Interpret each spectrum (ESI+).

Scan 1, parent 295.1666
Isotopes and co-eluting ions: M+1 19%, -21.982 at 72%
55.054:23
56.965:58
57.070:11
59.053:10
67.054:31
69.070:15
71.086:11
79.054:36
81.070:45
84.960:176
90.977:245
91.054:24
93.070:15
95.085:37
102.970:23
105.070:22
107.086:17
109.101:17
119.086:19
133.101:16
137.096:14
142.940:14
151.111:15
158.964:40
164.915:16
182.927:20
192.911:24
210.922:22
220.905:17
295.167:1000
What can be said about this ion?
Tentative composition C18H24NaO2+. Another ion of the same compound would help confirm this. Observed at 9.6 min. Collision energy 60.

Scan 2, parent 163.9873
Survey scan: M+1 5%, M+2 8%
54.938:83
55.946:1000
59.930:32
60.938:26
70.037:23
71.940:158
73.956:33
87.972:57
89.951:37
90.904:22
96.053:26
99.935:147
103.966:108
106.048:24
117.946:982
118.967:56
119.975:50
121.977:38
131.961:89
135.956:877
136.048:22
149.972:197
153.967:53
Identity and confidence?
Reads as inorganic or metal-containing ion. Observed at 9.6 min. Collision energy 60.

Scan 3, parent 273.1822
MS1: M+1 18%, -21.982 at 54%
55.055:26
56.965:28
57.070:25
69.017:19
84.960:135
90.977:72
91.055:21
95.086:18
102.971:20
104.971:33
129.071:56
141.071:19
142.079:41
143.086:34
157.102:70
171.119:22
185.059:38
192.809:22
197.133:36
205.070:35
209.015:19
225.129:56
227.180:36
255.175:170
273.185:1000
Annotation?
Fragments with one fitting formula: 95.086 C7H11+, 91.055 C7H7+, 57.070 C4H9+, 55.055 C4H7+. No formula scored well. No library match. Observed at 9.5 min. Collision energy 60.

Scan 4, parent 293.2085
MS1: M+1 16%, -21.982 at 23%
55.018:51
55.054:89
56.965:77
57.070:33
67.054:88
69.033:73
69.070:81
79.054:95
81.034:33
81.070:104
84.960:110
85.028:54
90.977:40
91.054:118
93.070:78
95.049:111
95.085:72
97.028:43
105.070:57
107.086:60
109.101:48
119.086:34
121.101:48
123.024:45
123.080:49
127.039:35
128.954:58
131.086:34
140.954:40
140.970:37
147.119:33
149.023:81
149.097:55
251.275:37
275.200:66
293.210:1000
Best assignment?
Fragments with one fitting formula: 93.070 C7H9+, 91.054 C7H7+, 81.070 C6H9+, 79.054 C6H7+, 69.070 C5H9+, 69.033 C4H5O+, 67.054 C5H7+, 55.054 C4H7+. No formula scored well. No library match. Observed at 9.6 min. Collision energy 60.

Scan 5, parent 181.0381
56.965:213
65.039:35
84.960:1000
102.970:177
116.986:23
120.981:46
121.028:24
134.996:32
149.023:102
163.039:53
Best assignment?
Reads as inorganic or metal-containing ion. The spectrum may be mixed. Observed at 9.6 min. Collision energy 60.

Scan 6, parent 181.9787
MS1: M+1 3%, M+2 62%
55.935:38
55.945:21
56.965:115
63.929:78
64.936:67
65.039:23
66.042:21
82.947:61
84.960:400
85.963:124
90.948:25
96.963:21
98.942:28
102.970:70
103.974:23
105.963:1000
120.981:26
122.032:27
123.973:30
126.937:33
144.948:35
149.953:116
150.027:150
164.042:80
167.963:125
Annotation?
Reads as inorganic or metal-containing ion. Observed at 9.5 min. Collision energy 60.

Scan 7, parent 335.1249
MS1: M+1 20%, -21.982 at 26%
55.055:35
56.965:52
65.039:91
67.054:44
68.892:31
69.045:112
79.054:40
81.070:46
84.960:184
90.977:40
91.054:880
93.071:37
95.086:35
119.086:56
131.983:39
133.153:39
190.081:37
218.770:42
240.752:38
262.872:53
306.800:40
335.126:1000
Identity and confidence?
Fragments: 119.086 C9H11+, 91.054 C7H7+, 65.039 C5H5+. [M+Na]+ of C19H20O4; probably Benzyl butyl phthalate, CCCCOC(=O)c1ccccc1C(=O)OCc1ccccc1 or a near isomer. Observed at 9.5 min. Collision energy 60.
Ranked candidates for C19H20O4 [M+Na]+: 0.83 Benzyl butyl phthalate, CCCCOC(=O)c1ccccc1C(=O)OCc1ccccc1; 0.17 not listed

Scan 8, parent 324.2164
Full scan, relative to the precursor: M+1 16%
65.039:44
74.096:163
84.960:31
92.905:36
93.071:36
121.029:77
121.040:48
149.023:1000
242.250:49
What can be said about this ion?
Fragments: 149.023 C8H5O3+, 121.029 C7H5O2+, 74.096 C4H12N+. Tentative composition C18H30NO4+. Likely class: Benzene and substituted derivatives. Observed at 9.5 min. Collision energy 60.
Ranked candidates for C18H26O4 [M+NH4]+: 0.30 Dipentyl phthalate, CCCCCOC(=O)c1ccccc1C(=O)OCCCCC; 0.70 not listed

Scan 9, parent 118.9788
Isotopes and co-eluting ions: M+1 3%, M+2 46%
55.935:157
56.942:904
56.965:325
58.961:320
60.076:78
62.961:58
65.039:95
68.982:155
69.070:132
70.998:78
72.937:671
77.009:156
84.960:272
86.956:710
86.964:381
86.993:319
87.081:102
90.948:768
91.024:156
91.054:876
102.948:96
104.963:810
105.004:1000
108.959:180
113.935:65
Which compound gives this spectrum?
Losses from the precursor: C2H4 to 90.948, C2H6O to 72.937. No formula scored well. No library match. Observed at 9.7 min. Collision energy 60.

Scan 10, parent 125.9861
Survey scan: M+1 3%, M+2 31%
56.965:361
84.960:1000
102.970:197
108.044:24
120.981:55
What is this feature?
Reads as calcium adduct ion (CaC3H4NO2+). Observed at 9.5 min. Collision energy 60.

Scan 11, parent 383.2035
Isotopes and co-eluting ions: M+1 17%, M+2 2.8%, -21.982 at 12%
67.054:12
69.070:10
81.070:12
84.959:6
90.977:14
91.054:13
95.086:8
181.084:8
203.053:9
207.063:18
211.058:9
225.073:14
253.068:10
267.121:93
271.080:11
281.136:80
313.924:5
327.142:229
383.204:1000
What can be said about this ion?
Losses from the precursor: C4H8 to 327.142. Assigned ions: 327.142 C14H24NaO7+, 267.121 C12H20NaO5+. [M+Na]+ of C18H32O7, probably Tributyl citrate, CCCCOC(=O)CC(O)(CC(=O)OCCCC)C(=O)OCCCC. Observed at 9.6 min. Collision energy 60.
Ranked candidates for C18H32O7 [M+Na]+: 0.87 Tributyl citrate, CCCCOC(=O)CC(O)(CC(=O)OCCCC)C(=O)OCCCC; 0.06 tris(2-methylpropyl) 2-hydroxypropane-1,2,3-tricarboxylate, CC(C)COC(=O)CC(O)(CC(=O)OCC(C)C)C(=O)OCC(C)C; 0.07 not listed

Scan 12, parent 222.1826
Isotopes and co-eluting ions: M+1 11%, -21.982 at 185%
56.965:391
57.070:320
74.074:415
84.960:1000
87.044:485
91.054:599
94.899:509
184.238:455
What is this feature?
The ion is C12H25NNaO+. Another ion of the same compound would help confirm this. Much of the strong signal is not assigned to this ion. Observed at 9.6 min. Collision energy 60.

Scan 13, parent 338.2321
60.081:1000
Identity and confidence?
Tentative composition C19H32NO4+. The spectrum may be mixed. Observed at 9.5 min. Collision energy 60.

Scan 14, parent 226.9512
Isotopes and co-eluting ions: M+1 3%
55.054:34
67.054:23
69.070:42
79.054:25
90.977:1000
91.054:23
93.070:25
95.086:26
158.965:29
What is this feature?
Reads as salt cluster ion (C3H3O6Na4+). Observed at 9.6 min. Collision energy 60.

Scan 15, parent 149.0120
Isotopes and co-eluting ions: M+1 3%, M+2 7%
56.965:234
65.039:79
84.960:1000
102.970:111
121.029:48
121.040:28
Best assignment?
Reads as calcium adduct ion (CaC3H9O4+). This scan alone may not settle the call. Observed at 9.5 min. Collision energy 60.

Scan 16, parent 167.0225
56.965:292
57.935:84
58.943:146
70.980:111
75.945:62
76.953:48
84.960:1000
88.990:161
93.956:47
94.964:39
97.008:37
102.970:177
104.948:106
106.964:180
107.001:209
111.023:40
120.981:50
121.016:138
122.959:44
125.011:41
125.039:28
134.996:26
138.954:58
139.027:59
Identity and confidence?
Reads as inorganic or metal-containing ion. The spectrum may be mixed. Observed at 9.6 min. Collision energy 60.

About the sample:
MS platform: Thermo Q Exactive Orbitrap
Preparation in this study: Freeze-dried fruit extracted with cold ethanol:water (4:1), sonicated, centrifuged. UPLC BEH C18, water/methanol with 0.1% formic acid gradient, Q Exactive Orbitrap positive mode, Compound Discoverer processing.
Run details: run type: pooled QC; method: positive mode, data-dependent top5 MS2; chromatography: Reversed phase; ACQUITY UPLC BEH C18 (100 x 2.1mm,1.7um); material: Plant
Title: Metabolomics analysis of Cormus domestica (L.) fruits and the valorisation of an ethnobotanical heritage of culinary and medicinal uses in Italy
